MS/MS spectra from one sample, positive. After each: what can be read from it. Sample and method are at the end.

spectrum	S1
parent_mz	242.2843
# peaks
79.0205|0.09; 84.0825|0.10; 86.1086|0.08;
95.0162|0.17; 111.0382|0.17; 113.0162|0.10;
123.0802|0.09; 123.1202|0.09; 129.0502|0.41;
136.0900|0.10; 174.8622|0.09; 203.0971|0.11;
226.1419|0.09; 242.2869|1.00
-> Best ion formula, uncertain: C16H36N+. It comes off at 339 s.

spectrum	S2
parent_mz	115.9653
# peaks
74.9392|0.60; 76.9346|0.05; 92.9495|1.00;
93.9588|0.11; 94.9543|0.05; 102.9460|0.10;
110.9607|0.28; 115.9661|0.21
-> Likely inorganic or metal-containing ion. (p = 0.80). It comes off at 373 s.

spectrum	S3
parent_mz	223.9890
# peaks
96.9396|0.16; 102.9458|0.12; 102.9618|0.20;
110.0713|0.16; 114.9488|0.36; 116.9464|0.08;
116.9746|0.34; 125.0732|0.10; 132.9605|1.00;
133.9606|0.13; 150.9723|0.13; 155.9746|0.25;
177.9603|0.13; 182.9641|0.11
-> Likely inorganic or metal-containing ion. This scan alone may not settle the call. (p = 0.78). It comes off at 369 s.

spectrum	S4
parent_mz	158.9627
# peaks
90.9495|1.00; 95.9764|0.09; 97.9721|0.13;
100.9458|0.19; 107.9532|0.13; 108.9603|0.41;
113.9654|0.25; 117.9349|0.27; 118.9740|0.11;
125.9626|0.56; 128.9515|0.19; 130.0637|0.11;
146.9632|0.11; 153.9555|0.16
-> Likely inorganic or metal-containing ion. (p = 0.80). It comes off at 404 s.

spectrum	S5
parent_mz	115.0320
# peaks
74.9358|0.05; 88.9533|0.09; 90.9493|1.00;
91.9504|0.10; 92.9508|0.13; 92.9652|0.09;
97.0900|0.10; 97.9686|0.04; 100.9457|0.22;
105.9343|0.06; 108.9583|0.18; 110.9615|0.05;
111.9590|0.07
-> Likely inorganic or metal-containing ion. (p = 0.80). It comes off at 410 s.

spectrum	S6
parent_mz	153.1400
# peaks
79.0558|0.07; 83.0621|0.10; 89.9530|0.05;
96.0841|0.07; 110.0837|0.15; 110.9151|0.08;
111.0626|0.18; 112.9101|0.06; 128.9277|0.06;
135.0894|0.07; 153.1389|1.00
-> The ion is C9H17N2+. This scan alone may not settle the call. It comes off at 369 s.

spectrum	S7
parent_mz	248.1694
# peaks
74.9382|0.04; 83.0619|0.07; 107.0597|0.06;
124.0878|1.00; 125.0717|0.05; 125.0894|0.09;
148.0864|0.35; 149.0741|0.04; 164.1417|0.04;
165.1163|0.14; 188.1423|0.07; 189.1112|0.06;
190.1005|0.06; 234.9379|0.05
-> Best ion formula, uncertain: C12H19N6+. The selected precursor is its M+1 isotope peak. (p = 0.84). It comes off at 356 s.

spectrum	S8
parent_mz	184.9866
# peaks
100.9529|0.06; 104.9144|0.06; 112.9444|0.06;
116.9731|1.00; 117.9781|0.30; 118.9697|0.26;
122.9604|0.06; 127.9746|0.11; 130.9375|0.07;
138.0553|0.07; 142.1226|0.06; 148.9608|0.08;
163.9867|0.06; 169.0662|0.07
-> Likely inorganic or metal-containing ion. (p = 0.80). It comes off at 374 s.

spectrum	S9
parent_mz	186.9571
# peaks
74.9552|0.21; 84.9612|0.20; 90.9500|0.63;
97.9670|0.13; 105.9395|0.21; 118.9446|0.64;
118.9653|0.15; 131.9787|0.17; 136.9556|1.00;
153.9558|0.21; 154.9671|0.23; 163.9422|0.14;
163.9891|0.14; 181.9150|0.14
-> Likely inorganic or metal-containing ion. (p = 0.80). It comes off at 398 s.

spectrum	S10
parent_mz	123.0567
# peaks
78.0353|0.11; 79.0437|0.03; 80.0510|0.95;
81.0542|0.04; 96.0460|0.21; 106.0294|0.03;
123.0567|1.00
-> Best ion formula, uncertain: C6H7N2O+. This scan alone may not settle the call. (p = 0.58). It comes off at 421 s.
Peaks:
- m/z 123.0567 C6H7N2O+ (precursor)
- m/z 96.0460 C5H6NO+ (loss of HCN)
- m/z 80.0510 C5H6N+ (loss of HNCO)
- m/z 78.0353 C5H4N+ (loss of CH3NO)
Chance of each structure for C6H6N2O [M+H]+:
- Nicotinamide, NC(=O)c1cccnc1, p=0.49
- not listed, p=0.51

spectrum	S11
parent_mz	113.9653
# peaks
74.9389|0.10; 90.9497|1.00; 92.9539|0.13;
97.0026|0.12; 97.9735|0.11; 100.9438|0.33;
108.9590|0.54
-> Probably not a sample metabolite as such: iron adduct ion, FeC2H4NO+. This scan alone may not settle the call. (p = 0.93). It comes off at 392 s.

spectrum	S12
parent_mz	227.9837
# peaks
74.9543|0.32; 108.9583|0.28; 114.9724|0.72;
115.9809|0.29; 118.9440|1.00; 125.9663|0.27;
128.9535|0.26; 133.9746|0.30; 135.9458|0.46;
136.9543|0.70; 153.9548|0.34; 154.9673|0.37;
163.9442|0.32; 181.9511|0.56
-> Likely inorganic or metal-containing ion. (p = 0.80). It comes off at 405 s.

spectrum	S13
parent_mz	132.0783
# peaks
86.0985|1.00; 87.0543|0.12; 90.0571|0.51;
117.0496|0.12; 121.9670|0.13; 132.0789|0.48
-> Best ion formula, uncertain: C4H10N3O2+. This scan alone may not settle the call. Much of the strong signal is not assigned to this ion. It comes off at 347 s.

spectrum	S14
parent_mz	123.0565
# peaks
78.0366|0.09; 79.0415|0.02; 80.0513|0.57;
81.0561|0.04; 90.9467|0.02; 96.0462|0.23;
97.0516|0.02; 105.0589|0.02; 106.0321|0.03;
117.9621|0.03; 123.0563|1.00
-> Likely Nicotinamide, NC(=O)c1cccnc1 (C6H6N2O, [M+H]+). Likely class: Pyridines and derivatives. This scan alone may not settle the call. (p = 0.84). It comes off at 386 s.
Peaks:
- m/z 123.0563 C6H7N2O+ (precursor)
- m/z 96.0462 C5H6NO+ (loss of HCN)
- m/z 80.0513 C5H6N+ (loss of HNCO)
Chance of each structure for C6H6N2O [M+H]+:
- Nicotinamide, NC(=O)c1cccnc1, p=0.84
- not listed, p=0.16

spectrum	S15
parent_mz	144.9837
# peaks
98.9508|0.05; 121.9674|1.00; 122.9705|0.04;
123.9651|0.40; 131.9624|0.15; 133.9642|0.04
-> Likely inorganic or metal-containing ion. (p = 0.80). It comes off at 353 s.

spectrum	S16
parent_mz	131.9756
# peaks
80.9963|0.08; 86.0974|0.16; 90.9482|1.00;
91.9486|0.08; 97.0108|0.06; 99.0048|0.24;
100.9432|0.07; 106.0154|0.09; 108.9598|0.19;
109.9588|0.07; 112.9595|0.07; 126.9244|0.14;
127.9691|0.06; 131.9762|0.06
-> Likely inorganic or metal-containing ion. (p = 0.80). It comes off at 420 s.

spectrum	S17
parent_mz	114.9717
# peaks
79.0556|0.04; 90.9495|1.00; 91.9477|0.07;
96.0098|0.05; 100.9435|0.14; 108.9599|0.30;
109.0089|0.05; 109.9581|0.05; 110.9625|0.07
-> Likely inorganic or metal-containing ion. (p = 0.80). It comes off at 415 s.

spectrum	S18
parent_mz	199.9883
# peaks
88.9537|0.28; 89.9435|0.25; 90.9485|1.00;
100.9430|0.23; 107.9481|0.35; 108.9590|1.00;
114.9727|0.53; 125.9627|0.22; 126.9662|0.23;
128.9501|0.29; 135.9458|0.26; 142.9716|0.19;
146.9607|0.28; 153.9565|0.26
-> Likely inorganic or metal-containing ion. This scan alone may not settle the call. (p = 0.78). It comes off at 417 s.

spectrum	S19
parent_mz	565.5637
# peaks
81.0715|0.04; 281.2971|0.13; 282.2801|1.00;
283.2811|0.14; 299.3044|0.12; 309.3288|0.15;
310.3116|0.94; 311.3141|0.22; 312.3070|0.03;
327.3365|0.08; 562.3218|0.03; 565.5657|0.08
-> [M+H]+ of C36H72N2O2; probably N-[2-(hexadecanoylamino)ethyl]octadecanamide, CCCCCCCCCCCCCCCCCC(=O)NCCNC(=O)CCCCCCCCCCCCCCC or a near isomer. Likely class: Fatty Acyls. (p = 0.73). It comes off at 338 s.
Peaks:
- m/z 565.5657 C36H73N2O2+ (precursor)
- m/z 310.3116 C20H40NO+
- m/z 309.3288 C20H41N2+
- m/z 282.2801 C18H36NO+
- m/z 281.2971 C18H37N2+
- m/z 81.0715 C6H9+
Chance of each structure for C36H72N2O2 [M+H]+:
- N-[2-(hexadecanoylamino)ethyl]octadecanamide, CCCCCCCCCCCCCCCCCC(=O)NCCNC(=O)CCCCCCCCCCCCCCC, p=0.73
- not listed, p=0.27

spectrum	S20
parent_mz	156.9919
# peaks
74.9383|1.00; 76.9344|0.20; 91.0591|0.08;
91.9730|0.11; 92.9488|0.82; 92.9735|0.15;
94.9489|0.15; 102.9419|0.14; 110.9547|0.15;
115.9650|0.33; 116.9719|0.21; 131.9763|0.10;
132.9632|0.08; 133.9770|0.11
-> Likely inorganic or metal-containing ion. (p = 0.80). It comes off at 373 s.

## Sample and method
Organism: Mus musculus
Instrument: maXis
Sample: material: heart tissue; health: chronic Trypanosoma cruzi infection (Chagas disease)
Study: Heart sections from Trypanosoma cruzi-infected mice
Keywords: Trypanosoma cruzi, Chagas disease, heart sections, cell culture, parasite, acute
